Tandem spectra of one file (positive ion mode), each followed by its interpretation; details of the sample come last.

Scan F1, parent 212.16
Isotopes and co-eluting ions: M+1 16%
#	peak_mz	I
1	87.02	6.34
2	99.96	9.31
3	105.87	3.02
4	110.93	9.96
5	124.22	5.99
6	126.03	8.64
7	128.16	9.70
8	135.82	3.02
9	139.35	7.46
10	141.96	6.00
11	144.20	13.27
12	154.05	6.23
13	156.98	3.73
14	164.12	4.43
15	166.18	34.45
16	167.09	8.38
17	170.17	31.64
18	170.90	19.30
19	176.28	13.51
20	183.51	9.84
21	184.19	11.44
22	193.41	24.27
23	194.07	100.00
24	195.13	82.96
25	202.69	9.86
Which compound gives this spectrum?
Best ion formula, uncertain: C12H22NO2+. The call may need more than this one scan. tR 75.8 min. Energy setting: 35.

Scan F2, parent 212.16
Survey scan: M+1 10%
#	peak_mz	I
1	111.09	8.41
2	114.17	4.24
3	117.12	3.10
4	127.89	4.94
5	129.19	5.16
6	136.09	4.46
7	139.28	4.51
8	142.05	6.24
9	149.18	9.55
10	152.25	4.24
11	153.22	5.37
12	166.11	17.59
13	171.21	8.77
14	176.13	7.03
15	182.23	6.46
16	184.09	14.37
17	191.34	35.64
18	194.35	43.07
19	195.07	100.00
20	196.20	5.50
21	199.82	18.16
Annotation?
Best ion formula, uncertain: C12H22NO2+. The call may need more than this one scan. tR 75.9 min. Energy setting: 35.

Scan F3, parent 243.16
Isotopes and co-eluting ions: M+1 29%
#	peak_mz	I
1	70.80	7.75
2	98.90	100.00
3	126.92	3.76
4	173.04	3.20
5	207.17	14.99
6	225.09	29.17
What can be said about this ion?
Best ion formula, uncertain: C13H23O4+. The call may need more than this one scan. tR 75.9 min. Energy setting: 35.

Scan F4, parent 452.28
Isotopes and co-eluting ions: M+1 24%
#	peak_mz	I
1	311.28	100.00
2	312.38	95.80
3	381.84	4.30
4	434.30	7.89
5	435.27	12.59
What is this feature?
Best ion formula, uncertain: C21H43NO7P+. The call may need more than this one scan. tR 75.9 min. Energy setting: 35.

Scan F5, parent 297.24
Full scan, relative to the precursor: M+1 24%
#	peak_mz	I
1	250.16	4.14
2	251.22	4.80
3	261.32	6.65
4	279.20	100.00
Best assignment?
Best ion formula, uncertain: C18H33O3+. The call may need more than this one scan. tR 75.9 min. Energy setting: 35.

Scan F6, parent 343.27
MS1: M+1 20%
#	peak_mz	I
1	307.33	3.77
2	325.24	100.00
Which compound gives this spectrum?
Best ion formula, uncertain: C20H39O2S+. The call may need more than this one scan. tR 76.0 min. Energy setting: 35.

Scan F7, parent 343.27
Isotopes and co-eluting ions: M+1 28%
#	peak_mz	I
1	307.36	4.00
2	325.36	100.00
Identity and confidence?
Best ion formula, uncertain: C20H39O2S+. The call may need more than this one scan. tR 76.1 min. Energy setting: 35.

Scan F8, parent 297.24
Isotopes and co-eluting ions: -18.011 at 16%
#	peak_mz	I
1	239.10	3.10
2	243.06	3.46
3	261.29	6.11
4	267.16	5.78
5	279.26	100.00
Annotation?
Best ion formula, uncertain: C18H33O3+. The call may need more than this one scan. tR 76.1 min. Energy setting: 35.

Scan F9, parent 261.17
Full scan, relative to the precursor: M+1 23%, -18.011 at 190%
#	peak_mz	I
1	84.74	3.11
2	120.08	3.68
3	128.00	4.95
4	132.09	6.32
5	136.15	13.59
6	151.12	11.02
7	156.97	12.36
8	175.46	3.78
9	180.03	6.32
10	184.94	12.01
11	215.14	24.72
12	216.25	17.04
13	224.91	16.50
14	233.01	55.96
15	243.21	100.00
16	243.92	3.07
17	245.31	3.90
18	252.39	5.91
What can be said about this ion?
Best ion formula, uncertain: C13H25O5+. The call may need more than this one scan. tR 76.2 min. Energy setting: 35.

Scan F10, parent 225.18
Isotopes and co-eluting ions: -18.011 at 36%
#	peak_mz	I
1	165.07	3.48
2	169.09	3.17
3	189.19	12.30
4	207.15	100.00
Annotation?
Best ion formula, uncertain: C14H25O2+. The call may need more than this one scan. tR 76.3 min. Energy setting: 35.

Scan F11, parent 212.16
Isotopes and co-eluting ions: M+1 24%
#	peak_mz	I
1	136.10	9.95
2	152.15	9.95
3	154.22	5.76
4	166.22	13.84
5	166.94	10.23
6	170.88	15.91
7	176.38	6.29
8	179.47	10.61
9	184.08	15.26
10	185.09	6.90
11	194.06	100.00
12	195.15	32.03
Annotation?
Best ion formula, uncertain: C12H22NO2+. The call may need more than this one scan. tR 76.3 min. Energy setting: 35.

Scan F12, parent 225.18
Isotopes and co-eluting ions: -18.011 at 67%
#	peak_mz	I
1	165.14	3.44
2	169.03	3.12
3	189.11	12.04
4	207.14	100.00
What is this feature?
Best ion formula, uncertain: C14H25O2+. The call may need more than this one scan. tR 76.3 min. Energy setting: 35.

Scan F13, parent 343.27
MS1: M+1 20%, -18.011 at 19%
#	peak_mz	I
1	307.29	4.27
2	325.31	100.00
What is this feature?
Best ion formula, uncertain: C20H39O2S+. The call may need more than this one scan. tR 76.5 min. Energy setting: 35.

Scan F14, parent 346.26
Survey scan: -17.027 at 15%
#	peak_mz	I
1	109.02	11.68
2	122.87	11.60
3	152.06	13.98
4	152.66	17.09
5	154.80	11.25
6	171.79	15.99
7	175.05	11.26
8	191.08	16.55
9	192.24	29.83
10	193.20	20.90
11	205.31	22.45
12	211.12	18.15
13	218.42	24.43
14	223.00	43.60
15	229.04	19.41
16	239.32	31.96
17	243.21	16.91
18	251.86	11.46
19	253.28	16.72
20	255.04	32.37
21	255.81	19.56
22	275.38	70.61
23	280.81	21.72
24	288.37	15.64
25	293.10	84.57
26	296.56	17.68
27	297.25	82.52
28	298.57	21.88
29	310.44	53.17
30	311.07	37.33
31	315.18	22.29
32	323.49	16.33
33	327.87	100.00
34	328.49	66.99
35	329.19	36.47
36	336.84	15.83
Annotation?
Best ion formula, uncertain: C18H36NO5+. The call may need more than this one scan. tR 76.6 min. Energy setting: 35.

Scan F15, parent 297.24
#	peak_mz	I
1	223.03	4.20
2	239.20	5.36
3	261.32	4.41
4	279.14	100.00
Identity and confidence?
Best ion formula, uncertain: C18H33O3+. This scan alone may not settle the call. tR 76.6 min. Energy setting: 35.

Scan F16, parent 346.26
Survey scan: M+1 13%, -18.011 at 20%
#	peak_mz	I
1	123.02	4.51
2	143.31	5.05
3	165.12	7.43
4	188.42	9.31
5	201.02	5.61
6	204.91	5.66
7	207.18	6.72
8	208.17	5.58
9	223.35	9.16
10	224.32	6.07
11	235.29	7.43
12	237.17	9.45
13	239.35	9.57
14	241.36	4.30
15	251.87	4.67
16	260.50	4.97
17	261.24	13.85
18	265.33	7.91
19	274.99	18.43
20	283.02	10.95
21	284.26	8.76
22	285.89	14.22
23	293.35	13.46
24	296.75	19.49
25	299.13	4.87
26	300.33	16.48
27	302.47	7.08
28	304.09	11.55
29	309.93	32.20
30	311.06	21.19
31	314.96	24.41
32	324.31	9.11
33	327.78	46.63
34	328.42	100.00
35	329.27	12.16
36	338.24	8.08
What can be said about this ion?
Best ion formula, uncertain: C18H36NO5+. The call may need more than this one scan. tR 76.6 min. Energy setting: 35.

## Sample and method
Listed for the study as a whole: food metagenome, blank sample
MS platform: LTQ-FT (Thermo Fisher Scientific)
This injection: food: Cheese (Parmesan); organism: food metagenome
Title: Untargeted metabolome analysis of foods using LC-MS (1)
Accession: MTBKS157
